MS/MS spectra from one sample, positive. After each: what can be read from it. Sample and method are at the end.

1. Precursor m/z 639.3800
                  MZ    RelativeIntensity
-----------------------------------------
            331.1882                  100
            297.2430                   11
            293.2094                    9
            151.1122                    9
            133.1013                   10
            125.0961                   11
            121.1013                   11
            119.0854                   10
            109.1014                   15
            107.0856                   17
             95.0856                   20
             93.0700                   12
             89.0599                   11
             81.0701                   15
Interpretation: Fragments with one fitting formula: 151.1122 C10H15O+, 133.1013 C10H13+, 119.0854 C9H11+, 109.1014 C8H13+, 107.0856 C8H11+, 95.0856 C7H11+, 93.0700 C7H9+, 89.0599 C4H9O2+, 81.0701 C6H9+. RT = 311 s

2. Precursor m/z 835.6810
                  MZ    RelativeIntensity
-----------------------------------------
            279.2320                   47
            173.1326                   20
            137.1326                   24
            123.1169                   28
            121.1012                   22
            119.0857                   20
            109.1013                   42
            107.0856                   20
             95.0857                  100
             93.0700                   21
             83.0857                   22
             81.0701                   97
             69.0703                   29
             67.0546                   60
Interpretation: Fragments with one fitting formula: 173.1326 C13H17+, 137.1326 C10H17+, 123.1169 C9H15+, 119.0857 C9H11+, 109.1013 C8H13+, 107.0856 C8H11+, 95.0857 C7H11+, 93.0700 C7H9+, 83.0857 C6H11+, 81.0701 C6H9+, 69.0703 C5H9+, 67.0546 C5H7+. RT = 313 s

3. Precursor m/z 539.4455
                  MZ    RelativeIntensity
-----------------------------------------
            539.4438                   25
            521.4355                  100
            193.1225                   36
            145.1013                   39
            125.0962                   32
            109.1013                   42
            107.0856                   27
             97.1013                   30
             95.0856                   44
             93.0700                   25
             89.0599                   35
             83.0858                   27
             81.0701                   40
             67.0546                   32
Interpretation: Tentative composition C36H59O3+. RT = 313 s.
Peaks:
- m/z 67.0546 C5H7+
- m/z 81.0701 C6H9+
- m/z 83.0858 C6H11+
- m/z 93.0700 C7H9+
- m/z 95.0856 C7H11+
- m/z 97.1013 C7H13+
- m/z 107.0856 C8H11+
- m/z 109.1013 C8H13+
- m/z 125.0962 C8H13O+
- m/z 145.1013 C11H13+
- m/z 193.1225 C12H17O2+
- m/z 521.4355 C36H57O2+ loss of H2O
- m/z 539.4438 C36H59O3+ precursor

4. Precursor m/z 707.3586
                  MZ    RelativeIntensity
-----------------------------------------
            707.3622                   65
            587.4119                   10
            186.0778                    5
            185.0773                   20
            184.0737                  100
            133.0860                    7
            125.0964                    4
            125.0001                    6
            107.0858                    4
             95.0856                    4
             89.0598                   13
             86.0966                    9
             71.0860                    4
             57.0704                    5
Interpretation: Fragments with one fitting formula: 89.0598 C4H9O2+, 86.0966 C5H12N+, 57.0704 C4H9+. RT = 315 s

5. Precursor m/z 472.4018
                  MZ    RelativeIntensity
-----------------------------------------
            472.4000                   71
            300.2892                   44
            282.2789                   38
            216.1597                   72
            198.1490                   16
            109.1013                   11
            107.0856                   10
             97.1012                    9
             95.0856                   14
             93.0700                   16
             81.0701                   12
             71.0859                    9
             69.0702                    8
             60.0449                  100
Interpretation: A weak lead: Cer 27:1;O4, C27H53NO5, [M+H]+. RT = 317 s.
Peaks:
- m/z 60.0449 C2H6NO+
- m/z 69.0702 C5H9+
- m/z 71.0859 C5H11+
- m/z 81.0701 C6H9+
- m/z 93.0700 C7H9+
- m/z 95.0856 C7H11+
- m/z 97.1012 C7H13+
- m/z 107.0856 C8H11+
- m/z 109.1013 C8H13+
- m/z 198.1490 C11H20NO2+
- m/z 216.1597 C11H22NO3+
- m/z 282.2789 C18H36NO+
- m/z 300.2892 C18H38NO2+
- m/z 472.4000 C27H54NO5+ precursor

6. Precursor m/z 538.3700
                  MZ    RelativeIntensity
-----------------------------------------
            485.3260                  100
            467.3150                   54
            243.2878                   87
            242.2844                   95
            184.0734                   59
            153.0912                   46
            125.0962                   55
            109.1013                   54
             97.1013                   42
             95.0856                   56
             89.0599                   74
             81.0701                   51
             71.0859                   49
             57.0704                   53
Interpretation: Fragments with one fitting formula: 125.0962 C8H13O+, 109.1013 C8H13+, 97.1013 C7H13+, 95.0856 C7H11+, 89.0599 C4H9O2+, 81.0701 C6H9+, 71.0859 C5H11+, 57.0704 C4H9+. Commonly read as 89.0599 (polyethylene glycol unit), though other structures fit. RT = 318 s

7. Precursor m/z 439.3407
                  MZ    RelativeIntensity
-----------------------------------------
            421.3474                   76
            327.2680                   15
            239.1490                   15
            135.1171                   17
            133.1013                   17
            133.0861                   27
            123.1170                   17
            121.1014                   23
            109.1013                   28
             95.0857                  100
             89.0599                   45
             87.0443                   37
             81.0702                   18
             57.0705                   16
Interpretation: Fragments with one fitting formula: 135.1171 C10H15+, 133.1013 C10H13+, 133.0861 C6H13O3+, 123.1170 C9H15+, 109.1013 C8H13+, 95.0857 C7H11+, 89.0599 C4H9O2+, 87.0443 C4H7O2+, 81.0702 C6H9+, 57.0705 C4H9+. Commonly read as 133.0861 (polyethylene glycol unit), 89.0599 (polyethylene glycol unit), though other structures fit. RT = 362 s

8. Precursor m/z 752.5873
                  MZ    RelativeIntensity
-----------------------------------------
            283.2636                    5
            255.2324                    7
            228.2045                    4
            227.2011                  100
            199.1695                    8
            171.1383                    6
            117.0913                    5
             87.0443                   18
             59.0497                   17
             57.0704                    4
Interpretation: Tentatively CCCCCCCCCCCC(=O)OCCOCCOCCOCCOCCOCCOCCOCCOC(=O)CCCCCCCCCCC or a related isomer (C40H78O11, [M+NH4]+). RT = 386 s.
Peaks:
- m/z 57.0704 C4H9+
- m/z 59.0497 C3H7O+
- m/z 87.0443 C4H7O2+
- m/z 117.0913 C6H13O2+
- m/z 171.1383 C10H19O2+
- m/z 199.1695 C12H23O2+
- m/z 227.2011 C14H27O2+
- m/z 255.2324 C16H31O2+
- m/z 283.2636 C18H35O2+
Possible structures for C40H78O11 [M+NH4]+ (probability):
- 63% CCCCCCCCCCCC(=O)OCCOCCOCCOCCOCCOCCOCCOCCOC(=O)CCCCCCCCCCC
- 37% something else

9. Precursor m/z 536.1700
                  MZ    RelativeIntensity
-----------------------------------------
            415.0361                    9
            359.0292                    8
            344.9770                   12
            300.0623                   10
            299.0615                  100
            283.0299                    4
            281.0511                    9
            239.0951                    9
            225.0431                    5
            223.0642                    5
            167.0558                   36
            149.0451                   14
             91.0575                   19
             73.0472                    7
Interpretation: Reads as siloxane background ion. RT = 412 s

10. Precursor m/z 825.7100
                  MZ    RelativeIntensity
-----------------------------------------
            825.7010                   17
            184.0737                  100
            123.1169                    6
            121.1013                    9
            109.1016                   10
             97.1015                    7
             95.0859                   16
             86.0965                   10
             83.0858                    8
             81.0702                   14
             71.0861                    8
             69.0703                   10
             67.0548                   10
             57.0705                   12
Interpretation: Fragments with one fitting formula: 123.1169 C9H15+, 109.1016 C8H13+, 97.1015 C7H13+, 95.0859 C7H11+, 86.0965 C5H12N+, 83.0858 C6H11+, 81.0702 C6H9+, 71.0861 C5H11+, 69.0703 C5H9+, 67.0548 C5H7+, 57.0705 C4H9+. RT = 451 s

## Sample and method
Source: Homo sapiens
Acquired on: Q Exactive
This injection: material: vagina; extract: ethanol-water (9:1); clinical group: healthy; method: C18 positive ESI, Q Exactive
Dataset: Amerindians UrbanizationGradient
